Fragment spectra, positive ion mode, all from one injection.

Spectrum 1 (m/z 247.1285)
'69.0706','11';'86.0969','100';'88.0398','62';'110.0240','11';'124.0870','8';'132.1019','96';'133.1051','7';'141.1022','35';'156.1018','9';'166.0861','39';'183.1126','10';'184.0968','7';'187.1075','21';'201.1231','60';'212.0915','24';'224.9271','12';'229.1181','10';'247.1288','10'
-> Likely formula C10H18N2O5 ([M+H]+, ion C10H19N2O5+). Class: Carboxylic acids and derivatives. Estimated probability 0.98. It comes off at 0.7 min.
Annotated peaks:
  247.1288: C10H19N2O5+ (precursor)
  229.1181: C10H17N2O4+ loss of H2O
  212.0915: C10H14NO4+ loss of H2O + NH3
  201.1231: C9H17N2O3+ loss of CH2O2
  187.1075: C8H15N2O3+ loss of C2H4O2
  184.0968: C9H14NO3+ loss of CH5NO2
  183.1126: C9H15N2O2+ loss of CH2O2 + H2O
  166.0861: C9H12NO2+ loss of CH7NO3
  156.1018: C8H14NO2+ loss of C2H5NO3
  141.1022: C7H13N2O+
  132.1019: C6H14NO2+
  110.0240: C5H4NO2+
  88.0398: C3H6NO2+
  86.0969: C5H12N+
  69.0706: C5H9+
Chance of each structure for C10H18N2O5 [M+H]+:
  0.30 aspartylleucine, CC(C)CC(NC(=O)C(N)CC(=O)O)C(=O)O
  0.23 Asp-Ile, CCC(C)C(NC(=O)C(N)CC(=O)O)C(=O)O
  0.47 other

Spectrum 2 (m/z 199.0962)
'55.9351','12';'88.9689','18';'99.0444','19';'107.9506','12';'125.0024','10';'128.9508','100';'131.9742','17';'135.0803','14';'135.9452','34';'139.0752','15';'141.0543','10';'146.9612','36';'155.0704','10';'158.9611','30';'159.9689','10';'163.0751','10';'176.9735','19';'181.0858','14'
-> Ion formula C10H15O4+; adduct and structure open. This scan alone may not settle the call. Much of the strong signal is not assigned to this ion. It comes off at 0.7 min.

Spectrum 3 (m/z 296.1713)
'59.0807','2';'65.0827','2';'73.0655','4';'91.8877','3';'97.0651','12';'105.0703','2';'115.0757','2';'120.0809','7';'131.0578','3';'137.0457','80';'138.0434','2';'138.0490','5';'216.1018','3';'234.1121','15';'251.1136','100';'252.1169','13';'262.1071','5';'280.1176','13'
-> Ion formula probably C13H22N5O3+. Another ion of the same compound would help confirm this. Estimated probability 0.51. It comes off at 0.7 min.
Annotated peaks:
  251.1136: C11H15N4O3+ loss of C2H7N
  137.0457: C5H5N4O+
  120.0809: C8H10N+
  97.0651: C6H9O+
  73.0655: C4H9O+

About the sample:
Organism: Homo sapiens
Mass spectrometer: Q Exactive
Study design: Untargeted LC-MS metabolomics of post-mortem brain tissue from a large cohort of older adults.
Material: brain tissue
Title: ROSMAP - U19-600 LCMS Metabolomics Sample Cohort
